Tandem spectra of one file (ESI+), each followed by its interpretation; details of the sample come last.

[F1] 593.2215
strong (>30%): 593.2209 [C27H38NaO13+ precursor] 234.0867 [C11H15NaO4+•]
medium (5-30%): 365.1204 [C16H22NaO8+] 431.1683 [C21H28NaO8+] 219.0621 [C10H12NaO4+] 351.1044 [C15H20NaO8+] 175.0365 [C8H8NaO3+] 419.0195 451.6531 314.0610 [C11H15NaO9+•]
Result: Tentatively COc1cc(C(O)C(CO)Oc2c(OC)cc(CCCO)cc2OC)ccc1OC1OC(CO)C(O)C(O)C1O or a related isomer (C27H38O13, [M+Na]+). Class: Lignan glycosides. Confidence 0.51. Retention 80 s.
Ranked candidates for C27H38O13 [M+Na]+: COc1cc(C(O)C(CO)Oc2c(OC)cc(CCCO)cc2OC)ccc1OC1OC(CO)C(O)C(O)C1O 21%; something else 79%

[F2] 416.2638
strong (>30%): 133.1012 [C10H13+] 209.1538 [C13H21O2+] 191.1429 [C13H19O+] 137.0963 [C9H13O+]
medium (5-30%): 149.1320 [C11H17+] 107.0856 [C8H11+] 173.1318 [C13H17+] 147.1182 135.0807 [C9H11O+] 126.0996
Result: Likely formula C21H34O7 ([M+NH4]+, ion C21H38NO7+). Confidence 0.73. Retention 100 s.

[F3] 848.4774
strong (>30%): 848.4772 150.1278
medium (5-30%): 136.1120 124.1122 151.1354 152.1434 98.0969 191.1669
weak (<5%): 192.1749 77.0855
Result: Fragments with one fitting formula: 152.1434 C10H18N+, 150.1278 C10H16N+, 136.1120 C9H14N+, 124.1122 C8H14N+, 98.0969 C6H12N+. Retention 124 s.

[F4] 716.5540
strong (>30%): 89.0604 [C4H9O2+] 133.0861 [C6H13O3+]
medium (5-30%): 716.5578 [C36H78NO12+ precursor] 503.3069 [C22H47O12+] 177.1114 [C8H17O4+] 87.0445 [C4H7O2+] 107.0703 [C4H11O3+] 403.1184 511.7614 595.8389
Result: Likely formula C36H74O12 ([M+NH4]+, ion C36H78NO12+). Class: Organooxygen compounds. Confidence 0.75. Retention 364 s.
Ranked candidates for C36H74O12 [M+NH4]+: CCCCCCCCCCCCCCOCCOCCOCCOCCOCCOCCOCCOCCOCCOCCOCCO 46%; something else 54%

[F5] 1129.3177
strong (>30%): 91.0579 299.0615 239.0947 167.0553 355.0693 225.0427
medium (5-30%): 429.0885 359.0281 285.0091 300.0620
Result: Reads as siloxane background ion. Confidence 0.95. Retention 444 s.

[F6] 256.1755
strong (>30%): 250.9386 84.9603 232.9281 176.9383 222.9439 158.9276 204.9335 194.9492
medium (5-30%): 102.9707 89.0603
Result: The ion is C10H26NO6+. Some main peaks are unassigned, so the spectrum may be mixed. Retention 504 s.

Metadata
Source: Solanum tuberosum
MS platform: Orbitrap
This injection: extract: methanol with 1% acetic acid; material: tuber skin (periderm)
